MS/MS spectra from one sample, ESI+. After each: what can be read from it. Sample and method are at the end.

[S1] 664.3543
67.0550 391 C5H7+
81.0342 999 C5H5O+
91.0548 884 C7H7+
93.0705 353 C7H9+
119.0858 910 C9H11+
137.0961 364 C9H13O+
211.1329 490 C12H19O3+
257.1383 547 C13H21O5+
285.1696 474 C15H25O5+
467.2641 627 C25H39O8+
Interpretation: Tentatively the lipid MGDG 22:4;O4 (C31H50O14, [M+NH4]+). (p = 0.73). CE 27.5.

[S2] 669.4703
67.0551 39 C5H7+
79.0548 19 C6H7+
81.0707 41 C6H9+
91.0549 19 C7H7+
93.0706 26 C7H9+
95.0861 25 C7H11+
317.2080 16 C18H30NaO3+
373.2385 19 C23H33O4+
375.2528 18 C23H35O4+
669.4698 999 C39H66NaO7+ precursor
Interpretation: Tentative composition C39H66NaO7+. This spectrum alone may not be enough to confirm it. (p = 0.54). CE 27.5.

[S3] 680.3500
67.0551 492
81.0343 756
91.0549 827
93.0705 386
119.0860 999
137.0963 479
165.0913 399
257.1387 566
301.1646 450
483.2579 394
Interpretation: By mass alone: 165.0913 C10H13O2+, 137.0963 C9H13O+, 119.0860 C9H11+. Formula: undetermined. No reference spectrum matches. CE 27.5.

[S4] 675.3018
138.0914 86 C8H12NO+
166.0864 86 C9H12NO2+
279.1131 77 C17H15N2O2+
335.1028 85 C19H15N2O4+
339.1339 519 C19H19N2O4+
355.1288 151 C19H19N2O5+
367.1290 328 C20H19N2O5+
520.2078 999 C28H30N3O7+
552.2341 505 C29H34N3O8+
585.2885 75
Interpretation: C36H43N4O9+; most likely C36H42N4O9 as [M+H]+. No structure assigned. Likely class: Tetrapyrroles and derivatives. (p = 0.82). CE 27.5.

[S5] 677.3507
67.0550 64 C5H7+
79.0549 49 C6H7+
81.0705 77 C6H9+
85.0290 49 C4H5O2+
93.0704 54 C7H9+
453.2096 76 C21H34NaO9+
465.2100 61 C22H34NaO9+
617.2246 71
645.2195 49
677.3503 999 C34H54NaO12+ precursor
Interpretation: Tentative composition C34H54NaO12+. (p = 0.63). CE 27.5.

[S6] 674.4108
67.0551 209 C5H7+
81.0706 279 C6H9+
93.0705 210 C7H9+
149.0234 226 C8H5O3+
149.1327 138 C11H17+
193.0496 312 C10H9O4+
269.1747 777 C15H25O4+
385.0916 141
429.1182 429
463.3053 999 C27H43O6+
Interpretation: Tentative composition C34H60NO12+. (p = 0.53). CE 27.5.

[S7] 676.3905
67.0551 378 C5H7+
81.0342 415 C5H5O+
81.0706 507 C6H9+
91.0549 281 C7H7+
93.0705 333 C7H9+
193.1225 286 C12H17O2+
211.1329 340 C12H19O3+
269.1750 430 C15H25O4+
285.1699 378 C15H25O5+
479.3007 999 C27H43O7+
Interpretation: C33H58NO13+; most likely C33H54O13 as [M+NH4]+. No structure assigned. (p = 0.83). CE 27.5.

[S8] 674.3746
67.0540 200 C5H7+
79.0538 175 C6H7+
81.0694 210 C6H9+
91.0536 170 C7H7+
93.0692 178 C7H9+
105.0691 114 C8H9+
107.0846 140 C8H11+
385.2370 229
459.2740 999
477.2848 886 C27H41O7+
Interpretation: C33H56NO13+; most likely C33H52O13 as [M+NH4]+. No structure assigned. (p = 0.75). CE 27.5.

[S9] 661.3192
67.0551 13 C5H7+
79.0548 8 C6H7+
81.0707 13 C6H9+
93.0707 13 C7H9+
243.0853 11
443.2402 30 C24H36NaO6+
464.3115 13
499.2669 36 C27H40NaO7+
633.3231 16 C32H50NaO11+ (loss of CO)
661.3198 999 C33H50NaO12+ precursor
Interpretation: Tentative composition C33H50NaO12+. (p = 0.63). CE 27.5.

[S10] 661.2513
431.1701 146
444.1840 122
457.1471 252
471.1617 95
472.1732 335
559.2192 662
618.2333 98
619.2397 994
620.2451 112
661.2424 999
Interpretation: Mass differences fit C2H2O to 619.2397. Formula: undetermined. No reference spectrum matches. CE 27.5.

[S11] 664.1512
65.0395 30
153.0183 367 C7H5O4+
157.0496 118 C7H9O4+
167.0339 999 C8H7O4+
209.0443 44 C10H9O5+
Interpretation: C29H30NO17+; most likely C29H26O17 as [M+NH4]+. No structure assigned. (p = 0.76). CE 27.5.
Chance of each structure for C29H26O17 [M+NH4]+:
- COc1cc(C(=O)OC2C(O)C(COC(=O)c3cc(O)c(O)c(O)c3)OC3C(OC(=O)c4cc(O)c(O)c(O)c4)C23)cc(O)c1O, p=24%
- not listed, p=76%

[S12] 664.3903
57.0344 260 C3H5O+
67.0550 470 C5H7+
79.0549 338 C6H7+
81.0706 562 C6H9+
93.0704 409 C7H9+
95.0861 241 C7H11+
121.1014 311 C9H13+
409.2583 504 C23H37O6+
435.2741 999
467.3014 352 C26H43O7+
Interpretation: C32H58NO13+; most likely C32H54O13 as [M+NH4]+. No structure assigned. (p = 0.95). CE 27.5.

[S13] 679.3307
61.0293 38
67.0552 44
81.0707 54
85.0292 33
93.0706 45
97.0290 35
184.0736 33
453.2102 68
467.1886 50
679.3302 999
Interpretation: By mass alone: 97.0290 C5H5O2+. Formula: undetermined. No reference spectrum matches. CE 27.5.

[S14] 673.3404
61.0293 37 C2H5O2+
67.0551 55 C5H7+
81.0341 30 C5H5O+
85.0291 33 C4H5O2+
109.1016 45 C8H13+
283.1516 35 C13H24NaO5+
413.1783 99 C18H30NaO9+
459.2749 29
501.2302 85 C22H38NaO11+
673.3403 999 C31H54NaO14+ precursor
Interpretation: C31H54NaO14+; most likely C31H54O14 as [M+Na]+. No structure assigned. (p = 0.83). CE 27.5.

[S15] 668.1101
139.0027 117
185.0083 114 C7H5O6+
259.0240 128 C13H7O6+
260.0320 205 C13H8O6+•
261.0396 487 C13H9O6+
427.0300 999 C20H11O11+
445.0406 450 C20H13O12+
453.0092 981
471.0198 570 C21H11O13+
615.0619 291 C27H19O17+ (loss of 2 H2O + NH3)
Interpretation: Tentatively O=C(O)c1cc(O)c(O)c(O)c1Oc1cc2c(c(O)c1O)-c1c(cc(O)c(O)c1O)C(=O)OC1C(COC2=O)OC(O)C(O)C1O or a related isomer (C27H22O19, [M+NH4]+). Likely class: Tannins. (p = 0.51). CE 27.5.

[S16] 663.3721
61.0293 48 C2H5O2+
67.0551 74 C5H7+
79.0549 44 C6H7+
81.0706 40 C6H9+
85.0291 59 C4H5O2+
93.0706 46 C7H9+
97.0290 45 C5H5O2+
109.1016 55 C8H13+
491.2614 74 C25H40NaO8+
663.3715 999 C34H56NaO11+ precursor
Interpretation: Tentative composition C34H56NaO11+. (p = 0.56). CE 27.5.

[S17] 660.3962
67.0551 274 C5H7+
79.0551 168 C6H7+
81.0707 385 C6H9+
93.0706 256 C7H9+
95.0861 116 C7H11+
107.0861 143 C8H11+
149.1328 120 C11H17+
269.1752 280 C15H25O4+
445.2953 143
463.3058 999 C27H43O6+
Interpretation: C33H58NO12+; most likely C33H54O12 as [M+NH4]+. No structure assigned. (p = 0.81). CE 27.5.

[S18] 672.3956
67.0551 259 C5H7+
79.0549 306 C6H7+
81.0705 283 C6H9+
91.0548 199 C7H7+
93.0705 315 C7H9+
105.0702 122 C8H9+
107.0859 132 C8H11+
269.1748 211 C15H25O4+
281.1747 246 C16H25O4+
475.3056 999 C28H43O6+
Interpretation: C34H58NO12+; most likely C34H54O12 as [M+NH4]+. No structure assigned. (p = 0.87). CE 27.5.

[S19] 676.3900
67.0551 408 C5H7+
79.0549 361 C6H7+
81.0342 448 C5H5O+
81.0706 559 C6H9+
93.0705 400 C7H9+
211.1328 384 C12H19O3+
269.1747 760 C15H25O4+
285.1695 318 C15H25O5+
461.2896 579
479.3004 999 C27H43O7+
Interpretation: C33H58NO13+; most likely C33H54O13 as [M+NH4]+. No structure assigned. (p = 0.83). CE 27.5.

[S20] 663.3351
61.0293 47 C2H5O2+
67.0551 38 C5H7+
81.0341 80 C5H5O+
81.0707 46 C6H9+
85.0290 41 C4H5O2+
93.0704 37 C7H9+
97.0290 39 C5H5O2+
451.1949 77
453.2100 71 C21H34NaO9+
663.3380 999 C33H52NaO12+ precursor
Interpretation: C33H52NaO12+; most likely C33H52O12 as [M+Na]+. No structure assigned. (p = 0.77). CE 27.5.

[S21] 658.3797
81.0706 503 C6H9+
93.0705 272 C7H9+
95.0861 305 C7H11+
107.0860 260 C8H11+
147.1169 299 C11H15+
151.1118 335 C10H15O+
323.2580 557 C20H35O3+
333.2423 999 C21H33O3+
351.2529 430 C21H35O4+
495.2954 258 C27H43O8+
Interpretation: Tentative composition C33H56NO12+. (p = 0.82). CE 27.5.

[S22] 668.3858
57.0344 129 C3H5O+
67.0551 585 C5H7+
81.0342 458 C5H5O+
95.0497 143 C6H7O+
109.1017 623 C8H13+
173.1176 184 C9H17O3+
193.1227 165 C12H17O2+
229.1436 851 C12H21O4+
267.1593 806 C15H23O4+
421.2586 999
Interpretation: C31H58NO14+; most likely C31H54O14 as [M+NH4]+. No structure assigned. (p = 0.76). CE 27.5.

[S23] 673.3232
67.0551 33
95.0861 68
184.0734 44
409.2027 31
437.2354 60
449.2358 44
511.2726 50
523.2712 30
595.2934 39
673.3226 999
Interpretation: By mass alone: 95.0861 C7H11+. Ranked ion formulas (unconfirmed): C37H45N4O8+, score 0.18. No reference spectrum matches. CE 27.5.

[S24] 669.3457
61.0293 33 C2H5O2+
67.0550 36 C5H7+
79.0549 32 C6H7+
81.0705 30 C6H9+
85.0292 34 C4H5O2+
93.0704 45 C7H9+
121.1015 38 C9H13+
425.1784 88 C19H30NaO9+
485.2366 43
669.3452 999 C32H54NaO13+ precursor
Interpretation: Tentative composition C32H54NaO13+. (p = 0.57). CE 27.5.

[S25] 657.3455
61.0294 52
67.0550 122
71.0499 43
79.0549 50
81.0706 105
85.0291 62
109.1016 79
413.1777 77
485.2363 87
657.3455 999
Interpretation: By mass alone: 109.1016 C8H13+. Formula: undetermined. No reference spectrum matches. CE 27.5.

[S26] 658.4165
67.0551 941 C5H7+
79.0549 348 C6H7+
81.0706 380 C6H9+
93.0704 373 C7H9+
95.0861 236 C7H11+
109.1016 745 C8H13+
229.1435 999 C12H21O4+
233.1901 234 C16H25O+
307.2269 822 C19H31O3+
461.3262 709 C28H45O5+
Interpretation: C34H60NO11+; most likely C34H56O11 as [M+NH4]+. No structure assigned. (p = 0.84). CE 27.5.

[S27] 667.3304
61.0293 35 C2H5O2+
67.0551 28 C5H7+
73.0292 25 C3H5O2+
79.0549 26 C6H7+
81.0342 35 C5H5O+
85.0292 50 C4H5O2+
97.0291 26 C5H5O2+
439.1946 50 C20H32NaO9+
469.2050 79 C21H34NaO10+
667.3304 999 C32H52NaO13+ precursor
Interpretation: C32H52NaO13+; most likely C32H52O13 as [M+Na]+. No structure assigned. (p = 0.77). CE 27.5.

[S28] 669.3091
61.0293 34 C2H5O2+
81.0342 48 C5H5O+
85.0291 53 C4H5O2+
91.0395 28 C3H7O3+
91.0548 53 C7H7+
97.0289 38 C5H5O2+
119.0857 52 C9H11+
441.1732 91 C19H30NaO10+
469.2050 45 C21H34NaO10+
669.3089 999 C31H50NaO14+ precursor
Interpretation: Tentative composition C31H50NaO14+. (p = 0.69). CE 27.5.

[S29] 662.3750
67.0550 343 C5H7+
81.0706 381 C6H9+
91.0548 219 C7H7+
93.0705 231 C7H9+
107.0860 245 C8H11+
109.1016 340 C8H13+
133.1013 437 C10H13+
253.1435 825 C14H21O4+
269.1748 271 C15H25O4+
465.2843 999 C26H41O7+
Interpretation: Tentative composition C32H56NO13+. (p = 0.57). CE 27.5.

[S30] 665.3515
61.0293 29 C2H5O2+
67.0551 40 C5H7+
73.0294 28 C3H5O2+
81.0706 74 C6H9+
85.0291 40 C4H5O2+
93.0705 37 C7H9+
97.0291 33 C5H5O2+
107.0861 27 C8H11+
453.2099 181 C21H34NaO9+
665.3519 999 C33H54NaO12+ precursor
Interpretation: C33H54NaO12+; most likely C33H54O12 as [M+Na]+. No structure assigned. (p = 0.78). CE 27.5.

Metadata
Organism listed for the study: Bergenia purpurascens
Acquired on: Q Exactive
Title: Reference metabolome of Bergenia purpurascens, several tissues, redundant spectra removed
